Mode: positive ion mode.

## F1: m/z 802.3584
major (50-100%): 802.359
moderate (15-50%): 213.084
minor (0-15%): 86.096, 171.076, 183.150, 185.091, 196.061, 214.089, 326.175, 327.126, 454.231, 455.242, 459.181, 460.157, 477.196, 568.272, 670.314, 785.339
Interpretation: Losses from the precursor: C5H8O4 to 670.314. Small ions: 171.076 C7H11N2O3+, 86.096 C5H12N+. Commonly read as 86.096 (leucine or isoleucine immonium), though other structures fit. Formula: undetermined. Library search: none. It comes off at 1.6 min.

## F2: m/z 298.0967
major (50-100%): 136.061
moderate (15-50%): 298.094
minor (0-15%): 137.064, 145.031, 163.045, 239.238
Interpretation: Tentatively 5'-methylthioadenosine, CSCC1OC(n2cnc3c(N)ncnc32)C(O)C1O (C11H15N5O3S, [M+H]+). This scan alone may not settle the call. Confidence 0.68. It comes off at 1.5 min.
Candidates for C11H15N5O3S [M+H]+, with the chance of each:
- 5'-methylthioadenosine, CSCC1OC(n2cnc3c(N)ncnc32)C(O)C1O, p=0.68
- other, p=0.32
Peak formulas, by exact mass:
- 136.061: C5H6N5+ (loss of C6H10O3S)
- 298.094: C11H16N5O3S+ precursor

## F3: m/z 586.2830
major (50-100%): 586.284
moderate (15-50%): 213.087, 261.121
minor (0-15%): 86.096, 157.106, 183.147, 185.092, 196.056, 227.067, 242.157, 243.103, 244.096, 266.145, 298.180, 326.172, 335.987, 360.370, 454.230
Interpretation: Ion formula probably C24H40N7O10+. Confidence 0.54. It comes off at 1.4 min.
Candidates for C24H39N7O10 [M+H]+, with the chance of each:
- CC(C)CC(N)C(=O)N1CCCC1C(=O)NC(CC(=O)O)C(=O)NC(CC(N)=O)C(=O)NC(CCC(N)=O)C(=O)O (in silico), p=0.09
- CCC(C)C(NC(=O)C(N)CCC(N)=O)C(=O)NC(CC(=O)O)C(=O)N1CCCC1C(=O)NC(CC(N)=O)C(=O)O, p=0.08
- other, p=0.83
Peak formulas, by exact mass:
- 86.096: C5H12N+
- 185.092: C8H13N2O3+
- 196.056: C4H10N3O6+
- 213.087: C9H13N2O4+
- 227.067: C10H7N6O+
- 244.096: C12H12N4O2+•
- 266.145: C8H20N5O5+
- 298.180: C19H24NO2+
- 326.172: C17H26O6+•
- 454.230: C20H32N5O7+ (loss of C4H8N2O3)
- 586.284: C24H40N7O10+ precursor

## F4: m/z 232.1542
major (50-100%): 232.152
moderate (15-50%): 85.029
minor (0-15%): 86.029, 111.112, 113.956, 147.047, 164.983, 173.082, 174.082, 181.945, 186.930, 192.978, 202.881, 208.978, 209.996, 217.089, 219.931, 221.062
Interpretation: Losses from the precursor: C3H9N to 173.082. Small ions: 173.082 C9H9N4+, 85.029 C4H5O2+. Formula: undetermined. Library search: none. It comes off at 1.3 min.

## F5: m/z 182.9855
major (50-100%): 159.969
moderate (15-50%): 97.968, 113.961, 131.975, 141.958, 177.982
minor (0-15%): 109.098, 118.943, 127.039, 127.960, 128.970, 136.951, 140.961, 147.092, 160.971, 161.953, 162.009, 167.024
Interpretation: Reads as inorganic or metal-containing ion. Confidence 0.80. It comes off at 1.6 min.

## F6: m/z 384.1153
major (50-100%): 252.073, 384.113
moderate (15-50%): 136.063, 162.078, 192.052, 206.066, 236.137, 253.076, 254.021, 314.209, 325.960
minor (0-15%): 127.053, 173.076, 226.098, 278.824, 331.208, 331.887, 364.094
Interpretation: Tentatively S-N6-succinyladenosine, O=C(O)CC(Nc1ncnc2c1ncn2C1OC(CO)C(O)C1O)C(=O)O (C14H17N5O8, [M+H]+). Likely class: Purine nucleosides. Confidence 0.53. It comes off at 1.3 min.
Candidates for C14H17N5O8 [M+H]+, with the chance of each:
- S-N6-succinyladenosine, O=C(O)CC(Nc1ncnc2c1ncn2C1OC(CO)C(O)C1O)C(=O)O, p=0.53
- other, p=0.47
Peak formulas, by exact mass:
- 136.063: C7H8N2O+•
- 162.078: C7H8N5+
- 192.052: C7H6N5O2+ (loss of C7H12O6)
- 226.098: C13H12N3O+ (loss of CH6N2O7)
- 252.073: C9H10N5O4+ (loss of C5H8O4)
- 384.113: C14H18N5O8+ precursor

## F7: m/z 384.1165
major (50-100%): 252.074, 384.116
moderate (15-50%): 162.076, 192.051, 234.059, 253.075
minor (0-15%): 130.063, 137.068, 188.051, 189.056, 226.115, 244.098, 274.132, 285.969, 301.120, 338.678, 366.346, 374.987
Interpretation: Tentatively S-N6-succinyladenosine, O=C(O)CC(Nc1ncnc2c1ncn2C1OC(CO)C(O)C1O)C(=O)O (C14H17N5O8, [M+H]+). This scan alone may not settle the call. Confidence 0.57. It comes off at 1.4 min.
Candidates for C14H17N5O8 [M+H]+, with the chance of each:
- S-N6-succinyladenosine, O=C(O)CC(Nc1ncnc2c1ncn2C1OC(CO)C(O)C1O)C(=O)O, p=0.57
- other, p=0.43
Peak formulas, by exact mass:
- 162.076: C6H12NO4+
- 234.059: C6H10N4O6+•
- 252.074: C11H12N2O5+•
- 384.116: C14H18N5O8+ precursor

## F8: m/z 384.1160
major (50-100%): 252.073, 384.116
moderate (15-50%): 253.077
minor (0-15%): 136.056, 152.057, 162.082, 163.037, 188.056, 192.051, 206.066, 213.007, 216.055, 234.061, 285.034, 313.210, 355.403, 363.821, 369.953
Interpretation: Tentatively S-N6-succinyladenosine, O=C(O)CC(Nc1ncnc2c1ncn2C1OC(CO)C(O)C1O)C(=O)O (C14H17N5O8, [M+H]+). Confidence 0.66. It comes off at 1.4 min.
Candidates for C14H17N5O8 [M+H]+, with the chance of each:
- S-N6-succinyladenosine, O=C(O)CC(Nc1ncnc2c1ncn2C1OC(CO)C(O)C1O)C(=O)O, p=0.66
- other, p=0.34
Peak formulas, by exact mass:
- 152.057: C5H6N5O+
- 206.066: C7H12NO6+ (loss of C7H6N4O2)
- 252.073: C9H10N5O4+ (loss of C5H8O4)
- 384.116: C14H18N5O8+ precursor

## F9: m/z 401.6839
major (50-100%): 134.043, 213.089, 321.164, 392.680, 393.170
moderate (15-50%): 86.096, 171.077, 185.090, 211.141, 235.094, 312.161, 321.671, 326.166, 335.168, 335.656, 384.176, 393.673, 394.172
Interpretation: Small ions: 86.096 C5H12N+. Commonly read as 86.096 (leucine or isoleucine immonium), though other structures fit. Formula: undetermined. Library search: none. It comes off at 1.6 min.

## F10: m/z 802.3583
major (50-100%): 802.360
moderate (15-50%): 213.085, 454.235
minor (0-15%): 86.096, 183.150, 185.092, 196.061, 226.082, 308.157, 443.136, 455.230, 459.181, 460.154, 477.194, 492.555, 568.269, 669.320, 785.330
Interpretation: Losses from the precursor: NH3 to 785.330. Small ions: 86.096 C5H12N+. Commonly read as 86.096 (leucine or isoleucine immonium), though other structures fit. Formula: undetermined. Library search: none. It comes off at 1.6 min.

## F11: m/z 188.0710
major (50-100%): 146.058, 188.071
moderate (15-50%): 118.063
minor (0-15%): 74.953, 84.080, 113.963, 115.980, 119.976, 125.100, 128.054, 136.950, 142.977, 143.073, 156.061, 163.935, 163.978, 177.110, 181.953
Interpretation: Ion formula probably C11H10NO2+. It comes off at 1.3 min.

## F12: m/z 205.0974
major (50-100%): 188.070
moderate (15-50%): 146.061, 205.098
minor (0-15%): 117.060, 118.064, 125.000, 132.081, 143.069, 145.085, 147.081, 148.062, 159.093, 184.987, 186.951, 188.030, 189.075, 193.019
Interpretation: [M+H]+ of C11H12N2O2, probably Tryptophan, NC(Cc1c[nH]c2ccccc12)C(=O)O. Likely class: Indoles and derivatives. This scan alone may not settle the call. Confidence 0.87. It comes off at 1.2 min.
Candidates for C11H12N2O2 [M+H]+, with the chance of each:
- Tryptophan, NC(Cc1c[nH]c2ccccc12)C(=O)O, p=0.87
- other, p=0.13
Peak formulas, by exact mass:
- 118.064: C8H8N+ from *c1c[nH]c2ccccc12
- 132.081: C9H10N+ from *Cc1c[nH]c2ccccc12
- 188.070: C11H10NO2+ (loss of NH3)
- 205.098: C11H13N2O2+ precursor

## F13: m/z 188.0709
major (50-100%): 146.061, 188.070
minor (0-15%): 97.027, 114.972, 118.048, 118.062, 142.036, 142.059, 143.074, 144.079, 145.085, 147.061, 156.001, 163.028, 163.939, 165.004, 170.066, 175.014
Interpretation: Ion formula probably C11H10NO2+. It comes off at 1.3 min.

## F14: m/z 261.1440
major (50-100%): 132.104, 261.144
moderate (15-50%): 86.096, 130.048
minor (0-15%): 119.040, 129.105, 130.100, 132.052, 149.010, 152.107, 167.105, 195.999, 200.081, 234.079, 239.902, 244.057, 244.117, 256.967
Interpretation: Ion formula probably C11H21N2O5+. This scan alone may not settle the call. It comes off at 1.5 min.

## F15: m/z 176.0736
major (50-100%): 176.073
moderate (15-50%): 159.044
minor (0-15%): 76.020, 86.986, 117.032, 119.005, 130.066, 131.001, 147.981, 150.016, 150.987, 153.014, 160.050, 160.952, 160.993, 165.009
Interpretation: Ion formula probably C7H14NO2S+. This scan alone may not settle the call. It comes off at 1.3 min.

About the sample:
Source: Mus musculus
Instrument: Bruker impact HD (Q-TOF)
Study design: Metabolomics of maternal and fetal tissues and biofluids in a mouse maternal immune stimulation (MIA) model at embryonic day 17.5. Dams were injected with saline or poly(I:C), and many organs were sampled to study the fetomaternal metabolome and the microbiome's role.
Preparation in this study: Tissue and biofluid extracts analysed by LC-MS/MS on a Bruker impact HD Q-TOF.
Treatment: saline (vehicle control)
Time: embryonic day 17.5
Material: maternal small intestine
Project: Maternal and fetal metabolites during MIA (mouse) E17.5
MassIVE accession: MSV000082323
